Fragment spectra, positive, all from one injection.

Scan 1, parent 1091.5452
85.0294, 1% = C4H5O2+; 101.0241, 1% = C4H5O3+; 127.0393, 4% = C6H7O3+; 129.0552, 3% = C6H9O3+; 145.0504, 8% = C6H9O4+; 147.0660, 2% = C6H11O4+;
331.1005, 1%; 405.3534, 2%; 423.3643, 5%; 424.3696, 2%; 445.1310, 1%; 482.2338, 1%;
507.1330, 13%; 508.1377, 2%; 963.4575, 4% = C47H72NaO19+ loss of C7H12O2; 964.4653, 2% = C47H73NaO19+•; 981.4783, 1%; 1091.5393, 100% = C54H84NaO21+ (precursor)
-> [M+Na]+ of C54H84O21; probably Soyasaponin bg, CC1=C(O)C(=O)CC(OC2CC(C)(C)CC3C4=CCC5C6(C)CCC(OC7OC(C(=O)O)C(O)C(O)C7OC7OC(CO)C(O)C(O)C7OC7OC(C)C(O)C(O)C7O)C(C)(CO)C6CCC5(C)C4(C)CCC23C)O1 or a near isomer. Class: Prenol lipids. Retention time: 5.6 min.
Possible structures for C54H84O21 [M+Na]+ (probability): Soyasaponin bg, CC1=C(O)C(=O)CC(OC2CC(C)(C)CC3C4=CCC5C6(C)CCC(OC7OC(C(=O)O)C(O)C(O)C7OC7OC(CO)C(O)C(O)C7OC7OC(C)C(O)C(O)C7O)C(C)(CO)C6CCC5(C)C4(C)CCC23C)O1: 79%; other: 21%

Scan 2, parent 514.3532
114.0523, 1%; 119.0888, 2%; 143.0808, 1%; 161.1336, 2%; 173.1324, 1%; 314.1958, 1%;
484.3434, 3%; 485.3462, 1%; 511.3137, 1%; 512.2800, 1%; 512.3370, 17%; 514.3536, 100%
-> Precursor loses CH2O to 484.3434. Low-mass fragments fit 161.1336 C12H17+. Retention time: 5.5 min.

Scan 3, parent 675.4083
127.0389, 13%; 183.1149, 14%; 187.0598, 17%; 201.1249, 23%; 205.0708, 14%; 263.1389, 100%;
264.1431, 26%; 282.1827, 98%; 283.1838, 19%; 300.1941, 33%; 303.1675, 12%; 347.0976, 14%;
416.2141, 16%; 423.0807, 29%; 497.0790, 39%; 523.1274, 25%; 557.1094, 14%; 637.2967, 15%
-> Unknown. Retention time: 4.1 min.

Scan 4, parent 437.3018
97.1013, 6% = C7H13+; 125.0974, 11% = C8H13O+; 147.1207, 6%; 187.1478, 5%; 201.1667, 6%; 204.1756, 46% = C14H22N+;
258.1836, 5%; 267.2071, 46% = C15H27N2O2+ loss of C9H14O3; 268.2137, 14%; 275.2106, 10%; 276.1964, 100% = C17H26NO2+ loss of C7H15NO3; 277.2004, 12%;
294.2177, 5%; 321.2187, 19% = C18H29N2O3+ loss of C6H12O2; 339.2303, 40% = C18H31N2O4+ loss of C6H10O; 374.2670, 5%; 419.2891, 7%; 437.3031, 16% = C24H41N2O5+ (precursor)
-> Ion formula probably C24H41N2O5+. Retention time: 5.2 min.

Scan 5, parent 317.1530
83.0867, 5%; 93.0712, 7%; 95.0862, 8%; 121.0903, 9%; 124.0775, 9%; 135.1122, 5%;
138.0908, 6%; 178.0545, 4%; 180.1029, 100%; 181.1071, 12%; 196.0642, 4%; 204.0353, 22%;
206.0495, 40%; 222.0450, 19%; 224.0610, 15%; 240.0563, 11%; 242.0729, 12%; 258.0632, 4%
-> Low-mass fragments fit 95.0862 C7H11+, 93.0712 C7H9+. Retention time: 5.3 min.

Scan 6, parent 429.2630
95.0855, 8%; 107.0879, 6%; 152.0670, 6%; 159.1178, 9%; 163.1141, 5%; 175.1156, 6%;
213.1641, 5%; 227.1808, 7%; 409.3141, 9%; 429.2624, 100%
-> Ion formula C24H38NaO5+; adduct and structure open. Another ion of the same compound would help confirm this. Retention time: 5.3 min.

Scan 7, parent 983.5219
85.0290, 6% = C4H5O2+; 129.0537, 7%; 141.0204, 11%; 159.0297, 8% = C6H7O5+; 189.1648, 9% = C14H21+; 191.1815, 6% = C14H23+;
201.1637, 7% = C15H21+; 203.1806, 15% = C15H23+; 207.1764, 7% = C14H23O+; 217.1979, 8%; 405.3534, 22% = C30H45+; 423.3622, 100% = C30H47O+;
424.3655, 29%; 481.3680, 13% = C32H49O3+; 493.3684, 15% = C33H49O3+; 511.3781, 29% = C33H51O4+; 512.3843, 7%; 581.3848, 9% = C36H53O6+
-> Ion formula probably C50H79O19+. Retention time: 5.5 min.

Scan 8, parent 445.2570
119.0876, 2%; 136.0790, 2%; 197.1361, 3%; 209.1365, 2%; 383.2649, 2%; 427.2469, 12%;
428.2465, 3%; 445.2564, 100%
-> Ion formula probably C24H38NaO6+. Retention time: 5.1 min.

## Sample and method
Sample origin: Mus musculus
MS platform: maXis
Sex: male
Health: healthy
Material: feces
Extract: 50% methanol
Treatment: Salmonella infection
Time: day 15
Method: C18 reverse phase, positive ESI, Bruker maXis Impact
Data set: SEED - Mouse Fecal Samples
